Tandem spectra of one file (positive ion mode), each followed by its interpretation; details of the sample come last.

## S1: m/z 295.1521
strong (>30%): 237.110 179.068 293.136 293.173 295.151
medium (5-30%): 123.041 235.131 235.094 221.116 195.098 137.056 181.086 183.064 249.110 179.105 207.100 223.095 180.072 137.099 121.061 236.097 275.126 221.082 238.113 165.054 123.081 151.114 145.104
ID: Tentative composition C14H24NaO5+. Estimated probability 0.80. Elutes at 12.7 min.
Fragment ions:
235.094: C11H16NaO4+ (loss of C3H8O)
249.110: C12H18NaO4+ (loss of C2H6O)
Chance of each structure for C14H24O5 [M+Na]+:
1,2-bis[(4S)-2,2-dimethyl-1,3-dioxolan-4-yl]but-3-en-2-ol, C=CC(O)(CC1COC(C)(C)O1)C1COC(C)(C)O1 (16%)
none of these (84%)

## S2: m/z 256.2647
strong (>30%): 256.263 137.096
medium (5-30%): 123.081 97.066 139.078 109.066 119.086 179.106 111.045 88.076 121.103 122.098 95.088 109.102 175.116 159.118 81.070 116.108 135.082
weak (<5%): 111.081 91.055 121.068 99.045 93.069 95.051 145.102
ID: Composition C16H34NO+; not identified further. Elutes at 8.3 min.

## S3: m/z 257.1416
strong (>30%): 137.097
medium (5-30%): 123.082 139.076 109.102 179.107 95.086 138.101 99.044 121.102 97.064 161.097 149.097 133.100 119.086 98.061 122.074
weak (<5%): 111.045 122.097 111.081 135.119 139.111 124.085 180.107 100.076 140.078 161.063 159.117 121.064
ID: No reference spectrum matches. No confident formula. Small ions: 149.097 C10H13O+, 119.086 C9H11+, 109.102 C8H13+, 98.061 C5H8NO+, 95.086 C7H11+. Elutes at 11.3 min.

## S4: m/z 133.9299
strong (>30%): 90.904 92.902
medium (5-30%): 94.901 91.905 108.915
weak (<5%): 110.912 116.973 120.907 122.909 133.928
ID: Likely inorganic or metal-containing ion. Estimated probability 0.80. Elutes at 13.2 min.

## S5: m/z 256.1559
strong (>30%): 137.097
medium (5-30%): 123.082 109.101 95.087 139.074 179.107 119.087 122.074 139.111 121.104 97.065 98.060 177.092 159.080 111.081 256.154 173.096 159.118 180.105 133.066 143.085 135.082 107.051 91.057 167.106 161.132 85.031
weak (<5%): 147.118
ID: Composition C13H22NO4+; not identified further. Elutes at 9.4 min.

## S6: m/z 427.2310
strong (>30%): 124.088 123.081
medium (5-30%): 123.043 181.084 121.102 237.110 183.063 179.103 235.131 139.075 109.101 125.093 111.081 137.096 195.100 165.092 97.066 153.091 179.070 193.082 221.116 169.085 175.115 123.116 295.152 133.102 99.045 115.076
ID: Tentative composition C20H36NaO8+. This spectrum alone may not be enough to confirm it. Estimated probability 0.52. Elutes at 11.3 min.
Fragment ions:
99.045: C5H7O2+
109.101: C8H13+
111.081: C7H11O+
115.076: C6H11O2+
123.116: C9H15+
139.075: C8H11O2+
153.091: C9H13O2+
169.085: C9H13O3+

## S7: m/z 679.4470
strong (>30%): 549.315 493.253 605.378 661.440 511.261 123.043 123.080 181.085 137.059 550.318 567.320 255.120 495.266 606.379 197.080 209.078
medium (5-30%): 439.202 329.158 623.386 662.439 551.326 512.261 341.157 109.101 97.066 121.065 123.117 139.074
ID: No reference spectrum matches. No confident formula. Mass differences fit H2O to 661.440, C4H8 to 623.386. Small ions: 123.117 C9H15+, 109.101 C8H13+, 97.066 C6H9O+. Elutes at 10.6 min.

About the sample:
Instrument: maXis
Study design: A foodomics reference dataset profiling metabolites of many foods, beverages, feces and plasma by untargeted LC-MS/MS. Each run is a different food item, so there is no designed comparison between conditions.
Run type: blank
Method: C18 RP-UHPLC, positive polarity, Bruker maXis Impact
Study: CIAO C18-LC-MS/MS Positive Polarity
Accession: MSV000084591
